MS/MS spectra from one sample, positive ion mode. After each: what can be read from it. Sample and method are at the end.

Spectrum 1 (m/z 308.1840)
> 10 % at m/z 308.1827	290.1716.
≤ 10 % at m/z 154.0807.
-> Ion C15H27NNaO4+, likely [M+Na]+ of C15H27NO4; structure open. This ion alone may not settle the call. Estimated probability 0.88. RT = 38.4 min.
Peak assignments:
- 308.1827 = C15H27NNaO4+ precursor
- 290.1716 = C15H25NNaO3+

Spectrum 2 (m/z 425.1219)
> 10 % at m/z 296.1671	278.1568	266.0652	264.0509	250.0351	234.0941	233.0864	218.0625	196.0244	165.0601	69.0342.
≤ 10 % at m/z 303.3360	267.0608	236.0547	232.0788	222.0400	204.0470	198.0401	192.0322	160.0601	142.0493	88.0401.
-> Tentative formulas, best first: C19H25N2O5S2+, score 0.10. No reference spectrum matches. RT = 38.8 min

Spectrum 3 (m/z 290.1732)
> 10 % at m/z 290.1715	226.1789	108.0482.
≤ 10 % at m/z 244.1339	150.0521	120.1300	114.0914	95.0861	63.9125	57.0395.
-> Ion C15H25NNaO3+, likely [M+Na]+ of C15H25NO3; structure open. This ion alone may not settle the call. Estimated probability 0.77. RT = 38.8 min.
Peak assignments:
- 290.1715 = C15H25NNaO3+ precursor
- 150.0521 = C6H9NNaO2+
- 114.0914 = C6H12NO+
- 95.0861 = C7H11+

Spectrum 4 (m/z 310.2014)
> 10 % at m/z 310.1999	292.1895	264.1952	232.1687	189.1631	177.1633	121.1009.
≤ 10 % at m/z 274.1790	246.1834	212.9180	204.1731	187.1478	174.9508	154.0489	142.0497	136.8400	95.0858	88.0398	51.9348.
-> Tentative composition C15H29NNaO4+. This ion alone may not settle the call. Estimated probability 0.62. RT = 39.3 min.
Peak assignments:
- 310.1999 = C15H29NNaO4+ precursor
- 292.1895 = C15H27NNaO3+
- 264.1952 = C14H27NNaO2+
- 246.1834 = C14H25NNaO+
- 189.1631 = C14H21+
- 187.1478 = C14H19+
- 177.1633 = C13H21+
- 142.0497 = C6H8NO3+
- 121.1009 = C9H13+
- 95.0858 = C7H11+
- 88.0398 = C3H6NO2+

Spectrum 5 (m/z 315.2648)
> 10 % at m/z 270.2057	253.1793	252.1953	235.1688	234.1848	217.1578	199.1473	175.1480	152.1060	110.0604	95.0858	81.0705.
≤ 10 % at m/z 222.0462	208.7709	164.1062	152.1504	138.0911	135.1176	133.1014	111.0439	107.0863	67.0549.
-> Precursor loses C2H7N to 270.2057. Small ions: 135.1176 C10H15+, 107.0863 C8H11+, 95.0858 C7H11+, 81.0705 C6H9+, 67.0549 C5H7+. Tentative formulas, best first: C17H35N2O3+, score 0.16. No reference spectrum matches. RT = 39.4 min

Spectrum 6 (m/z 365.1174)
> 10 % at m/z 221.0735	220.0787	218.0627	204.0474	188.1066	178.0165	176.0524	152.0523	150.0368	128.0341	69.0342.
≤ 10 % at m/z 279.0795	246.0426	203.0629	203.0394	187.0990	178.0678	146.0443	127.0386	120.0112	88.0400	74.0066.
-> Tentative composition C17H21N2O5S+. Estimated probability 0.63. RT = 39.6 min.
Peak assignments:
- 279.0795 = C13H15N2O3S+
- 221.0735 = C11H13N2OS+
- 220.0787 = C12H14NOS+
- 218.0627 = C12H12NOS+
- 204.0474 = C11H10NOS+
- 188.1066 = C12H14NO+
- 178.0165 = C5H8NO4S+
- 176.0524 = C10H10NS+
- 152.0523 = C8H10NS+
- 150.0368 = C8H8NS+
- 146.0443 = C5H8NO4+
- 128.0341 = C5H6NO3+
- 69.0342 = C4H5O+

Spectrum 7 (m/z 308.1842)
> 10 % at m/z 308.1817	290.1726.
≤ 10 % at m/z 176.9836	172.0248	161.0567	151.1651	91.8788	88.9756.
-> Tentative composition C15H27NNaO4+. A better scan would help confirm this. RT = 39.9 min

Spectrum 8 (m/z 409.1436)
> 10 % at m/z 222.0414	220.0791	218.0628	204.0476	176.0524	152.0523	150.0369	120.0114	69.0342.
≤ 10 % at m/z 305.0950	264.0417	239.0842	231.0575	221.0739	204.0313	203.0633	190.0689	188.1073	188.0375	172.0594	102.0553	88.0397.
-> Small ions: 102.0553 C4H8NO2+, 88.0397 C3H6NO2+. Tentative formulas, best first: C19H25N2O6S+, score 0.14. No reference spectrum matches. RT = 40.0 min

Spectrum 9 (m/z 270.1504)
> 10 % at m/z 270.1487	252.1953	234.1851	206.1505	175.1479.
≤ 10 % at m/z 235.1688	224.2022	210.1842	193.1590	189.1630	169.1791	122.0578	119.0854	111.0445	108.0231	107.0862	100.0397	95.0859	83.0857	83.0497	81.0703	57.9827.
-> Small ions: 119.0854 C9H11+, 107.0862 C8H11+, 100.0397 C4H6NO2+, 95.0859 C7H11+, 83.0857 C6H11+, 81.0703 C6H9+. Formula: undetermined. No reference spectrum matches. RT = 40.1 min

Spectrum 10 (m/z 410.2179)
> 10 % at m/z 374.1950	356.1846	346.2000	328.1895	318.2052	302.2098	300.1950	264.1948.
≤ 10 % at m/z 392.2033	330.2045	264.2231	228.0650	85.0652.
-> Ion C21H32NO7+, likely [M+H]+ of C21H31NO7; structure open. Estimated probability 0.89. RT = 40.6 min.
Peak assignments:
- 392.2033 = C21H30NO6+
- 374.1950 = C21H28NO5+
- 356.1846 = C21H26NO4+
- 346.2000 = C20H28NO4+
- 330.2045 = C20H28NO3+
- 328.1895 = C20H26NO3+
- 318.2052 = C19H28NO3+
- 302.2098 = C19H28NO2+
- 300.1950 = C19H26NO2+
- 264.1948 = C16H26NO2+

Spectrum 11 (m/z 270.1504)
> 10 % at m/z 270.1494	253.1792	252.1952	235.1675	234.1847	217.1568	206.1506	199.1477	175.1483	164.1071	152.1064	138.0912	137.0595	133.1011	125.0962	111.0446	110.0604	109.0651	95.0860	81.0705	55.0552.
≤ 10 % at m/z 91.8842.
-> The ion is C12H25NNaO2S+. This ion alone may not settle the call. RT = 40.6 min

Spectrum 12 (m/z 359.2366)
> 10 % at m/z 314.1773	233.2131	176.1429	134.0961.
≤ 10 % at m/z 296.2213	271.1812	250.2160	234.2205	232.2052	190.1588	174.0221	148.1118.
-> Precursor loses C2H7N to 314.1773. Tentative formulas, best first: C18H35N2O3S+, score 0.25. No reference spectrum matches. RT = 40.7 min

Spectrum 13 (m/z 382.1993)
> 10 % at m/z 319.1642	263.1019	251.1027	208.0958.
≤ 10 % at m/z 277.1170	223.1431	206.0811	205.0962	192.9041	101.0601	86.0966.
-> Small ions: 86.0966 C5H12N+. Tentative formulas, best first: C16H33NO7P+, score 0.39; C18H28N3O6+, score 0.12. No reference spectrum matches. RT = 41.6 min

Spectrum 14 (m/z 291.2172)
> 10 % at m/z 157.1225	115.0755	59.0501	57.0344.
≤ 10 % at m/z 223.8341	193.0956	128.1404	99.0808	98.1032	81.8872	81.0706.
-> Tentatively C=CCOCC(C)OCC(C)OCC(C)OCC(C)O or a related isomer (C15H30O5, [M+H]+). Estimated probability 0.51. RT = 42.0 min.
Peak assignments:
- 157.1225 = C9H17O2+
- 115.0755 = C6H11O2+
- 99.0808 = C6H11O+
- 81.0706 = C6H9+
- 59.0501 = C3H7O+
- 57.0344 = C3H5O+
Chance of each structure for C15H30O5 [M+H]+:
- 40% C=CCOCC(C)OCC(C)OCC(C)OCC(C)O
- 18% 2-[2-[2-(2-prop-2-enoxypropoxy)propoxy]propoxy]propan-1-ol, C=CCOC(C)COC(C)COC(C)COC(C)CO
- 42% none of these

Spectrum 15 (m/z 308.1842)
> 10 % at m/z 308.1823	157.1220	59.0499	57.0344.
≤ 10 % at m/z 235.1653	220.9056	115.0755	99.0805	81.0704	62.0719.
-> Tentative composition C15H27NNaO4+. This ion alone may not settle the call. Estimated probability 0.73. RT = 42.3 min.
Peak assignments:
- 308.1823 = C15H27NNaO4+ precursor
- 235.1653 = C13H24NaO2+
- 157.1220 = C9H17O2+
- 115.0755 = C6H11O2+
- 99.0805 = C6H11O+
- 81.0704 = C6H9+
- 59.0499 = C3H7O+
- 57.0344 = C3H5O+

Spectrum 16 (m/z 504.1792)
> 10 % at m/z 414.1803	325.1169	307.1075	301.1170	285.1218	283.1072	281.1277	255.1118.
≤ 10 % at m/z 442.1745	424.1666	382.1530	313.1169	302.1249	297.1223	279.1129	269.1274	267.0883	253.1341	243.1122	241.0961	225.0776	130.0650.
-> Ion C27H26N3O7+, likely [M+H]+ of C27H25N3O7; structure open. Estimated probability 0.82. RT = 42.9 min.
Peak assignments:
- 442.1745 = C26H24N3O4+
- 414.1803 = C25H24N3O3+
- 382.1530 = C24H20N3O2+
- 325.1169 = C18H17N2O4+
- 313.1169 = C17H17N2O4+
- 307.1075 = C18H15N2O3+
- 301.1170 = C16H17N2O4+
- 297.1223 = C17H17N2O3+
- 285.1218 = C16H17N2O3+
- 283.1072 = C16H15N2O3+
- 281.1277 = C17H17N2O2+
- 279.1129 = C17H15N2O2+
- 269.1274 = C16H17N2O2+
- 255.1118 = C15H15N2O2+
- 253.1341 = C16H17N2O+
- 243.1122 = C14H15N2O2+
- 241.0961 = C14H13N2O2+

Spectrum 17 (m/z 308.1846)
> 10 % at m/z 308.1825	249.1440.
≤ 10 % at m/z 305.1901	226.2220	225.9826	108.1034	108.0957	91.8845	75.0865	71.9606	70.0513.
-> The ion is C15H27NNaO4+. This ion alone may not settle the call. RT = 43.1 min

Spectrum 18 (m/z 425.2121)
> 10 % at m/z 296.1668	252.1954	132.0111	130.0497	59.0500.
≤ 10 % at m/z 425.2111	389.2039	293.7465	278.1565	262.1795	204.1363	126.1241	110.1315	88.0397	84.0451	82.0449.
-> Precursor loses C5H7NO3 to 296.1668. Small ions: 130.0497 C5H8NO3+, 88.0397 C3H6NO2+, 84.0451 C4H6NO+, 59.0500 C3H7O+. Tentative formulas, best first: C21H33N2O5S+, score 0.21. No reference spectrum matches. RT = 43.4 min

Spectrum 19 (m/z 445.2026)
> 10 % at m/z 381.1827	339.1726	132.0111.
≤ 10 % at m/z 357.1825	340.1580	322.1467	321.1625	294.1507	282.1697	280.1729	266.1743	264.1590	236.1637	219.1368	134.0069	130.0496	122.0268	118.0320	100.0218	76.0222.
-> Tentative composition C20H33N2O7S+. Estimated probability 0.53. RT = 43.4 min.
Peak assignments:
- 381.1827 = C19H29N2O4S+
- 322.1467 = C17H24NO3S+
- 266.1743 = C15H24NO3+
- 264.1590 = C15H22NO3+
- 132.0111 = C4H6NO2S+
- 130.0496 = C5H8NO3+
- 118.0320 = C4H8NOS+

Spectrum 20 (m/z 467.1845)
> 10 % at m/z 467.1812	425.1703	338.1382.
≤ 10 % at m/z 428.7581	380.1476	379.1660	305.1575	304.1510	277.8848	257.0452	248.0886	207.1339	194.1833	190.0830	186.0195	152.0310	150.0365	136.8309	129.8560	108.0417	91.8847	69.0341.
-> Tentative composition C20H32N2NaO7S+. Estimated probability 0.69. RT = 43.6 min.
Peak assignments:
- 467.1812 = C20H32N2NaO7S+ precursor
- 425.1703 = C18H30N2NaO6S+
- 338.1382 = C15H25NNaO4S+
- 304.1510 = C15H23NNaO4+
- 248.0886 = C11H15NNaO4+
- 190.0830 = C9H13NNaO2+
- 152.0310 = C5H7NNaO3+
- 150.0365 = C8H8NS+
- 108.0417 = C4H7NNaO+
- 69.0341 = C4H5O+

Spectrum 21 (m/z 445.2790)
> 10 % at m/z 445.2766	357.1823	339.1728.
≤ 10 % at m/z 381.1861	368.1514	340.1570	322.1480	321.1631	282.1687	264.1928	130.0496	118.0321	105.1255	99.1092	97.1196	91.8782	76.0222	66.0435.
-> The ion is C21H42NaO8+. This ion alone may not settle the call. RT = 45.1 min

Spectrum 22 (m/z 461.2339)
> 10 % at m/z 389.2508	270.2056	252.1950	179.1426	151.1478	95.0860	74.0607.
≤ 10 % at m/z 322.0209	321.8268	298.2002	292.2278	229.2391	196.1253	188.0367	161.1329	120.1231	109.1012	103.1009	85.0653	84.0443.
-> Small ions: 161.1329 C12H17+, 109.1012 C8H13+, 95.0860 C7H11+, 74.0607 C3H8NO+. Formula: undetermined. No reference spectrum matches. RT = 45.2 min

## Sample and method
Species: Streptomyces coelicolor
MS platform: Diones UltiMate 3000
Preparation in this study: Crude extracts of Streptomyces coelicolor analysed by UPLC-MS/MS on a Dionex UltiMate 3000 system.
Title: Streptomyces data August 2019
Keywords: Streptomyces
MassIVE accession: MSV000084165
